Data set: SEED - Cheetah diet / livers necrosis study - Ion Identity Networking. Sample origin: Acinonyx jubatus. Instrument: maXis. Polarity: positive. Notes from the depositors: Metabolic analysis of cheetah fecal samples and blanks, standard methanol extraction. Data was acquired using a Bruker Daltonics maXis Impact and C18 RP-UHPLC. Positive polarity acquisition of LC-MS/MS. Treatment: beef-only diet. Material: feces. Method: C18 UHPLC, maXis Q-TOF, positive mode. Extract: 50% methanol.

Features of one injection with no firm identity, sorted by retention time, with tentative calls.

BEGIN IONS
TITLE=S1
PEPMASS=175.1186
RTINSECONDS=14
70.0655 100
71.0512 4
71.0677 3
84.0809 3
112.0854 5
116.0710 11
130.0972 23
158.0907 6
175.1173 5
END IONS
[M+H]+ of C6H14N4O2, probably Arginine, NC(N)=NCCCC(N)C(=O)O. Likely class: Carboxylic acids and derivatives.
Peaks: 70.0655 C4H8N+ | 116.0710 C5H10NO2+ (*CCCC(N)C(=O)O) | 130.0972 C5H12N3O+ loss of CH3NO | 175.1173 C6H15N4O2+ precursor
Candidates for C6H14N4O2 [M+H]+, with the chance of each: 0.85 Arginine, NC(N)=NCCCC(N)C(=O)O | 0.15 none of these

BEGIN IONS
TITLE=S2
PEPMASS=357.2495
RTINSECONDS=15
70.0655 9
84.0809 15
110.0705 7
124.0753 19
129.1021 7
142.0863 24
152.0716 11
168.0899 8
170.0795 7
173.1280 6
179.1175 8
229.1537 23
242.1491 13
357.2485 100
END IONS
Low-mass fragments fit 173.1280 C8H17N2O2+, 142.0863 C7H12NO2+, 129.1021 C6H13N2O+, 124.0753 C7H10NO+, 110.0705 C5H8N3+, 84.0809 C5H10N+, 70.0655 C4H8N+. Formula candidates: C17H33N4O4+ (score 0.23, explains 75%).

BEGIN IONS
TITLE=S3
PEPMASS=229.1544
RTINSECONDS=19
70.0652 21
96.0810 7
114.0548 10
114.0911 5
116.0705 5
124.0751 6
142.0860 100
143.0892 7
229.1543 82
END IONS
[M]+ of C11H21N2O3; best candidate, uncertain: Tmap, CC(C(=O)N1CCCC1C(=O)[O-])[N+](C)(C)C.
Peaks: 70.0652 C4H8N+ | 96.0810 C6H10N+ | 114.0548 C5H8NO2+ | 114.0911 C6H12NO+ | 116.0705 C5H10NO2+ | 124.0751 C7H10NO+ | 142.0860 C7H12NO2+ loss of C4H9NO | 229.1543 C11H21N2O3+ precursor
Candidates, with the chance of each: 0.69 Tmap, CC(C(=O)N1CCCC1C(=O)[O-])[N+](C)(C)C as [M]+ | 0.03 C[N+](C)(C)CCC(=O)N1CCCC1C(=O)O as [M]+ (in silico) | 0.28 none of these

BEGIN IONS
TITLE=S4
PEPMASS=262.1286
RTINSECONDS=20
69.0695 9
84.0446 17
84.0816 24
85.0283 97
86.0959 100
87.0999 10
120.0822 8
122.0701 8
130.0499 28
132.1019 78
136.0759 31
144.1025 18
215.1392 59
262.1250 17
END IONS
Likely formula C11H19NO6 ([M+H]+, ion C11H20NO6+).
Peaks: 69.0695 C5H9+ | 84.0446 C4H6NO+ | 84.0816 C5H10N+ | 85.0283 C4H5O2+ | 86.0959 C5H12N+ | 130.0499 C5H8NO3+ | 132.1019 C6H14NO2+ | 136.0759 C8H10NO+ | 144.1025 C7H14NO2+ | 262.1250 C11H20NO6+ precursor

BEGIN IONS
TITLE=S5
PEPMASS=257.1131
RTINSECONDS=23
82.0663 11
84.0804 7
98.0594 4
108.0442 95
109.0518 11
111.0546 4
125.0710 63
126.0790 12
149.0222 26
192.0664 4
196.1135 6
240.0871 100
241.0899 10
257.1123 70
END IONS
[M+H]+ of C11H16N2O5; best candidate, uncertain: 1-(beta-Ribofuranosyl)-1,4-dihydronicotinamide, NC(=O)C1=CN(C2OC(CO)C(O)C2O)C=CC1.
Peaks: 84.0804 C5H10N+ | 98.0594 C5H8NO+ | 108.0442 C6H6NO+ | 109.0518 C6H7NO+• | 111.0546 C5H7N2O+ | 125.0710 C6H9N2O+ | 149.0222 C8H5O3+ | 240.0871 C11H14NO5+ loss of NH3 | 257.1123 C11H17N2O5+ precursor
Candidates for C11H16N2O5 [M+H]+, with the chance of each: 0.56 1-(beta-Ribofuranosyl)-1,4-dihydronicotinamide, NC(=O)C1=CN(C2OC(CO)C(O)C2O)C=CC1 | 0.03 NC(=O)C1=CN(C2(O)COC(CO)C2O)C=CC1 | 0.41 none of these

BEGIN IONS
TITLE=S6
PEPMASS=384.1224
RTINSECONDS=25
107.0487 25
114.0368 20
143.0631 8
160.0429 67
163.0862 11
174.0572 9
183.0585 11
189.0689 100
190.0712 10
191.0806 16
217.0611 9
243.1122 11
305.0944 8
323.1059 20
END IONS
[M+H]+ of C16H21N3O6S; a weak lead is amoxicilloic acid, CC1(C)SC(C(NC(=O)C(N)c2ccc(O)cc2)C(=O)O)NC1C(=O)O or something close to it.
Peaks: 107.0487 C7H7O+ | 114.0368 C5H8NS+ | 143.0631 C6H11N2S+ | 160.0429 C6H10NO2S+ | 163.0862 C9H11N2O+ | 174.0572 C7H12NO2S+ | 183.0585 C8H11N2OS+ | 191.0806 C10H11N2O2+ | 217.0611 C11H9N2O3+ | 243.1122 C14H15N2O2+ | 305.0944 C15H17N2O3S+ loss of CH5NO3 | 323.1059 C15H19N2O4S+ loss of CH3NO2
Candidates for C16H21N3O6S [M+H]+, with the chance of each: 0.59 amoxicilloic acid, CC1(C)SC(C(NC(=O)C(N)c2ccc(O)cc2)C(=O)O)NC1C(=O)O | 0.41 none of these

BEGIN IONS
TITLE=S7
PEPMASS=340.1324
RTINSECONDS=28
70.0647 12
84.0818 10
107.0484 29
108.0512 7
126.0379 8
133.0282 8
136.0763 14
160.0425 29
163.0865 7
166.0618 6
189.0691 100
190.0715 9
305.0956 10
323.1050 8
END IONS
[M+H]+ of C15H21N3O4S; best candidate, uncertain: CC1(C)SC(CNC(=O)C(N)c2ccc(O)cc2)NC1C(=O)O. Likely class: Carboxylic acids and derivatives.
Peaks: 70.0647 C4H8N+ | 107.0484 C7H7O+ | 126.0379 C6H8NS+ | 133.0282 C8H5O2+ | 136.0763 C8H10NO+ | 160.0425 C6H10NO2S+ | 163.0865 C9H11N2O+ | 189.0691 C7H13N2O2S+ | 305.0956 C15H17N2O3S+ loss of H2O + NH3 | 323.1050 C15H19N2O4S+ loss of NH3
Candidates for C15H21N3O4S [M+H]+, with the chance of each: 0.60 CC1(C)SC(CNC(=O)C(N)c2ccc(O)cc2)NC1C(=O)O | 0.40 none of these

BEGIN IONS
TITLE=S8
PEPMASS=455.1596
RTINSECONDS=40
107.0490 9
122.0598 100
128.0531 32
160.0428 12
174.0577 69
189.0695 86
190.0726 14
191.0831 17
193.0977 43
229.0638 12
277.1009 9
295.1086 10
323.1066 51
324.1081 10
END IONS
Likely formula C19H26N4O7S ([M+H]+, ion C19H27N4O7S+). Likely class: Carboxylic acids and derivatives.
Peaks: 107.0490 C7H7O+ | 122.0598 C7H8NO+ | 128.0531 C6H10NS+ | 160.0428 C6H10NO2S+ | 174.0577 C7H12NO2S+ | 193.0977 C10H13N2O2+ | 277.1009 C14H17N2O2S+ | 323.1066 C15H19N2O4S+
Candidates for C19H26N4O7S [M+H]+, with the chance of each: 0.10 CC(N)C(=O)NC(C(=O)NC(C(=O)O)C1NC(C(=O)O)C(C)(C)S1)c1ccc(O)cc1 (in silico) | 0.90 none of these

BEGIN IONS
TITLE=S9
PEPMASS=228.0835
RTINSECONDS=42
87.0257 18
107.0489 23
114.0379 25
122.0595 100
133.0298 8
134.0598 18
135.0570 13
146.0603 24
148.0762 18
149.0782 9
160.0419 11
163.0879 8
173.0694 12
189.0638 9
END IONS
No annotation.

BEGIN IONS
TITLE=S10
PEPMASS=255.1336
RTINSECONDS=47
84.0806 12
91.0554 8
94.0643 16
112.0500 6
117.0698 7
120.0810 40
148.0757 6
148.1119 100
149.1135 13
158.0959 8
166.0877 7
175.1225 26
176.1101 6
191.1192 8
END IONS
Likely formula C12H18N2O4 ([M+H]+, ion C12H19N2O4+).
Peaks: 84.0806 C5H10N+ | 94.0643 C6H8N+ | 117.0698 C9H9+ | 120.0810 C8H10N+ | 148.0757 C9H10NO+ | 148.1119 C10H14N+ | 158.0959 C11H12N+ loss of CH7NO4 | 175.1225 C11H15N2+ loss of CH4O4
Candidates for C12H18N2O4 [M+H]+, with the chance of each: 0.30 pyrraline, NC(CCCCn1c(C=O)ccc1CO)C(=O)O | 0.70 none of these

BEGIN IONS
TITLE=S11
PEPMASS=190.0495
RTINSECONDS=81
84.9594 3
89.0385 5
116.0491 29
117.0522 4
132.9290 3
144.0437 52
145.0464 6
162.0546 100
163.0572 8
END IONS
[M+H]+ of C10H7NO3, probably Kynurenic acid, O=C(O)c1cc(=O)c2ccccc2[nH]1. Likely class: Quinolines and derivatives.
Peaks: 89.0385 C7H5+ | 116.0491 C8H6N+ loss of C2H2O3 | 144.0437 C9H6NO+ loss of CH2O2 | 162.0546 C9H8NO2+ loss of CO
Candidates for C10H7NO3 [M+H]+, with the chance of each: 0.79 Kynurenic acid, O=C(O)c1cc(=O)c2ccccc2[nH]1 | 0.05 8-hydroxy-2-quinolinecarboxylic acid, O=C(O)c1ccc2cccc(O)c2n1 | 0.16 none of these

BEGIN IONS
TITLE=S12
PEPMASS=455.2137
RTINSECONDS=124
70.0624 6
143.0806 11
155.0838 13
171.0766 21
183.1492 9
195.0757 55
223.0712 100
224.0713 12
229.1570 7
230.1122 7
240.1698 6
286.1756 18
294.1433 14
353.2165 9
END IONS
Best ion formula, uncertain: C20H31N4O8+. This spectrum alone may not be enough to confirm it.
Peaks: 143.0806 C6H11N2O2+ | 171.0766 C7H11N2O3+ | 183.1492 C10H19N2O+ | 195.0757 C9H11N2O3+ | 223.0712 C10H11N2O4+ | 230.1122 C9H16N3O4+ | 240.1698 C12H22N3O2+ | 286.1756 C13H24N3O4+ | 294.1433 C14H20N3O4+ | 353.2165 C17H29N4O4+

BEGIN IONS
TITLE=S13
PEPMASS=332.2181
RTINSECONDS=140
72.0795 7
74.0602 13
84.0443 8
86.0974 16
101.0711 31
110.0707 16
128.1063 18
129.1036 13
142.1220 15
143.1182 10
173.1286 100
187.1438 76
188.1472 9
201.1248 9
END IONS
Likely formula C15H29N3O5 ([M+H]+, ion C15H30N3O5+).
Peaks: 74.0602 C3H8NO+ | 84.0443 C4H6NO+ | 101.0711 C4H9N2O+ | 110.0707 C5H8N3+ | 128.1063 C7H14NO+ | 142.1220 C8H16NO+ | 143.1182 C7H15N2O+ | 173.1286 C8H17N2O2+ | 187.1438 C9H19N2O2+
Candidates for C15H29N3O5 [M+H]+, with the chance of each: 0.20 Thr-Val-Leu, CC(C)CC(NC(=O)C(NC(=O)C(N)C(C)O)C(C)C)C(=O)O | 0.14 Thr-Val-Ile, CCC(C)C(NC(=O)C(NC(=O)C(N)C(C)O)C(C)C)C(=O)O | 0.66 none of these

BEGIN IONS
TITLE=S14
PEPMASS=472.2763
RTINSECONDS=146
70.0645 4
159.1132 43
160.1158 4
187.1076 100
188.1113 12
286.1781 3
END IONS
Best ion formula, uncertain: C21H38N5O7+.
Peaks: 70.0645 C4H8N+ | 159.1132 C7H15N2O2+ | 187.1076 C8H15N2O3+

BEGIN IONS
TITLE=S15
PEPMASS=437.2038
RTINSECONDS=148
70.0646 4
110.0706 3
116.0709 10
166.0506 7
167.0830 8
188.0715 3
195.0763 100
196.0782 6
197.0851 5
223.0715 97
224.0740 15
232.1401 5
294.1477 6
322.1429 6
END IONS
Best ion formula, uncertain: C20H29N4O7+.
Peaks: 70.0646 C4H8N+ | 116.0709 C5H10NO2+ | 166.0506 C8H8NO3+ | 195.0763 C9H11N2O3+ | 223.0715 C10H11N2O4+ | 294.1477 C19H20NO2+

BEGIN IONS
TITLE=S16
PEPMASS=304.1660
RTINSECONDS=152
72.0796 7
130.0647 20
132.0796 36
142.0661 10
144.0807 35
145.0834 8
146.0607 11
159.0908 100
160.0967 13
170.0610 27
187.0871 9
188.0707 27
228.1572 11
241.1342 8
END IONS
[M+H]+ of C16H21N3O3; probably tryptophylvaline, CC(C)C(NC(=O)C(N)Cc1c[nH]c2ccccc12)C(=O)O or a near isomer. Likely class: Carboxylic acids and derivatives.
Peaks: 130.0647 C9H8N+ | 132.0796 C9H10N+ | 144.0807 C10H10N+ | 146.0607 C9H8NO+ | 159.0908 C10H11N2+ | 187.0871 C11H11N2O+ | 188.0707 C11H10NO2+
Candidates for C16H21N3O3 [M+H]+, with the chance of each: 0.70 tryptophylvaline, CC(C)C(NC(=O)C(N)Cc1c[nH]c2ccccc12)C(=O)O | 0.30 none of these

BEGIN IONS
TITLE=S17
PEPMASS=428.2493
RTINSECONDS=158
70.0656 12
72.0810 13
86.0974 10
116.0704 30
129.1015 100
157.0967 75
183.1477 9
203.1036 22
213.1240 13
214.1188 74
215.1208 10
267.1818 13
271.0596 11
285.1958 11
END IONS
[M+H]+ of C19H33N5O6; a weak lead is CC(C)C(NC(=O)CN)C(=O)NCC(=O)NC(C(=O)N1CCCC1C(=O)O)C(C)C or something close to it. Likely class: Polypeptides.
Peaks: 70.0656 C4H8N+ | 72.0810 C4H10N+ | 116.0704 C5H10NO2+ | 129.1015 C6H13N2O+ | 157.0967 C7H13N2O2+ | 214.1188 C9H16N3O3+ | 267.1818 C13H23N4O2+ | 285.1958 C18H25N2O+
Candidates for C19H33N5O6 [M+H]+, with the chance of each: 0.59 CC(C)C(NC(=O)CN)C(=O)NCC(=O)NC(C(=O)N1CCCC1C(=O)O)C(C)C | 0.41 none of these

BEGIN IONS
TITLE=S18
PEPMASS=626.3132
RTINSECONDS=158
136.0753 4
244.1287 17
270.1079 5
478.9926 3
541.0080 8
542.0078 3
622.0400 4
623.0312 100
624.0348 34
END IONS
Best ion formula, uncertain: C27H44N7O10+. Much of the strong signal is not assigned to this ion.

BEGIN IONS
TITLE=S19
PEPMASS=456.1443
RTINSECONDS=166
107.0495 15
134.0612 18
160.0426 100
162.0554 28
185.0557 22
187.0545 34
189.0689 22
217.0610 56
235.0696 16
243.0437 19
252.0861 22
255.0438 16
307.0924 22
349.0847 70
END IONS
Best ion formula, uncertain: C19H26N3O8S+.
Peaks: 107.0495 C7H7O+ | 160.0426 C6H10NO2S+ | 162.0554 C9H8NO2+ | 185.0557 C7H9N2O4+ | 217.0610 C11H9N2O3+ | 252.0861 C12H14NO5+ | 255.0438 C10H11N2O4S+ | 307.0924 C14H15N2O6+ | 349.0847 C16H17N2O5S+

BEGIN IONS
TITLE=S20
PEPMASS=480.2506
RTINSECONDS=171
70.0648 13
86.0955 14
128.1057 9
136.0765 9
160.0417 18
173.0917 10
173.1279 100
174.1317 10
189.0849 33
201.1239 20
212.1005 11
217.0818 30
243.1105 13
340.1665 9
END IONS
Low-mass fragments fit 173.1279 C8H17N2O2+, 173.0917 C7H13N2O3+, 70.0648 C4H8N+.

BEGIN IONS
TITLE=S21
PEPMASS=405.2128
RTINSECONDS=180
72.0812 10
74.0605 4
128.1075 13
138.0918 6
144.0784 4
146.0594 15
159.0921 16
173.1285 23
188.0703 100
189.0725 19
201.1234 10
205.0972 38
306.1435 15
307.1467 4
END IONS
[M+H]+ of C20H28N4O5; probably CC(C)C(N)C(=O)NC(C(=O)NC(Cc1c[nH]c2ccccc12)C(=O)O)C(C)O or a near isomer. Likely class: Polypeptides.
Peaks: 72.0812 C4H10N+ | 74.0605 C3H8NO+ | 128.1075 C7H14NO+ | 138.0918 C8H12NO+ | 146.0594 C9H8NO+ | 159.0921 C10H11N2+ | 173.1285 C8H17N2O2+ | 188.0703 C11H10NO2+ | 201.1234 C9H17N2O3+ | 205.0972 C11H13N2O2+ | 306.1435 C15H20N3O4+ loss of C5H9NO
Candidates for C20H28N4O5 [M+H]+, with the chance of each: 0.73 CC(C)C(N)C(=O)NC(C(=O)NC(Cc1c[nH]c2ccccc12)C(=O)O)C(C)O | 0.27 none of these

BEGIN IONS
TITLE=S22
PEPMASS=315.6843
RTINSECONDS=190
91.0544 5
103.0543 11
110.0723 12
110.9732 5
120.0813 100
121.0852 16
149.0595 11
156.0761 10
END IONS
Low-mass fragments fit 103.0543 C8H7+, 91.0544 C7H7+.

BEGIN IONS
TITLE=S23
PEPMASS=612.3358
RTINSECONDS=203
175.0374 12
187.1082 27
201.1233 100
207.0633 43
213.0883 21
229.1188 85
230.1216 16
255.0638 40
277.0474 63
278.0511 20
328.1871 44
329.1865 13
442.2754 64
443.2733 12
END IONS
Unassigned.

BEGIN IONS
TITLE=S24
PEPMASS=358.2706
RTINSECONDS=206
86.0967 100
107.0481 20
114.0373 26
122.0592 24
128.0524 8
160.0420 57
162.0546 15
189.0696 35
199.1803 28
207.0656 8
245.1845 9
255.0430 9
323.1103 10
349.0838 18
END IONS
Likely formula C18H35N3O4 ([M+H]+, ion C18H36N3O4+). A better scan would help confirm this.
Peaks: 86.0967 C5H12N+ | 107.0481 C7H7O+ | 122.0592 C7H8NO+ | 162.0546 C9H8NO2+ | 199.1803 C11H23N2O+ | 245.1845 C12H25N2O3+
Candidates for C18H35N3O4 [M+H]+, with the chance of each: 0.13 Leu-leu-leu, CC(C)CC(N)C(=O)NC(CC(C)C)C(=O)NC(CC(C)C)C(=O)O | 0.03 Ile-Ile-Ile, CCC(C)C(N)C(=O)NC(C(=O)NC(C(=O)O)C(C)CC)C(C)CC | 0.84 none of these

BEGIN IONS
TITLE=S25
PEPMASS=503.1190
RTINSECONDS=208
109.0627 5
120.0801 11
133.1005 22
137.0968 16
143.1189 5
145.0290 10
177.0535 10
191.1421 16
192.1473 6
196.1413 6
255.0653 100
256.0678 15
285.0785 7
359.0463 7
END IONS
Low-mass fragments fit 133.1005 C10H13+, 120.0801 C8H10N+.

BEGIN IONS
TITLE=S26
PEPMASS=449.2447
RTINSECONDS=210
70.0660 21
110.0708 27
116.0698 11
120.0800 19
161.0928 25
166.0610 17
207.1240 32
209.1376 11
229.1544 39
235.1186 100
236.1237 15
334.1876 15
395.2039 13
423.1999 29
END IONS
Reads as magnesium adduct ion (MgC17H37N4O8+).

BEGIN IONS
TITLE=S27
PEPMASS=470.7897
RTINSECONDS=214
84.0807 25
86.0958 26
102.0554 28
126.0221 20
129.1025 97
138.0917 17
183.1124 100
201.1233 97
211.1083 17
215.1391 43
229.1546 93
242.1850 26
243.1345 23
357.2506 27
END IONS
Low-mass fragments fit 138.0917 C8H12NO+, 129.1025 C6H13N2O+, 102.0554 C4H8NO2+, 86.0958 C5H12N+, 84.0807 C5H10N+.

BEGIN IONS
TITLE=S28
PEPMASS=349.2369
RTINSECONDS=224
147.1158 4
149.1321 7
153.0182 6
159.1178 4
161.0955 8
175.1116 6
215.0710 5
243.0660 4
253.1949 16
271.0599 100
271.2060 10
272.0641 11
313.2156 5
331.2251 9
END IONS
Likely formula C21H32O4 ([M+H]+, ion C21H33O4+). Much of the strong signal is not assigned to this ion.

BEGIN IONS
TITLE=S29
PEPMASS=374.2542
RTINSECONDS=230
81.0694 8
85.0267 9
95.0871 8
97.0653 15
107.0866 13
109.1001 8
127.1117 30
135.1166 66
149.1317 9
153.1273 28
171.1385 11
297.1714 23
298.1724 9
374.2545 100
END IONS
Likely formula C19H35NO6 ([M+H]+, ion C19H36NO6+).
Peaks: 81.0694 C6H9+ | 97.0653 C6H9O+ | 109.1001 C8H13+ | 127.1117 C8H15O+ | 135.1166 C10H15+ | 149.1317 C11H17+ | 153.1273 C10H17O+ | 171.1385 C10H19O2+ | 374.2545 C19H36NO6+ precursor
Candidates for C19H35NO6 [M+H]+, with the chance of each: 0.12 CCCCCC(O)C1CCC(CC(=O)OC(CC(=O)[O-])C[N+](C)(C)C)O1 (in silico) | 0.88 none of these
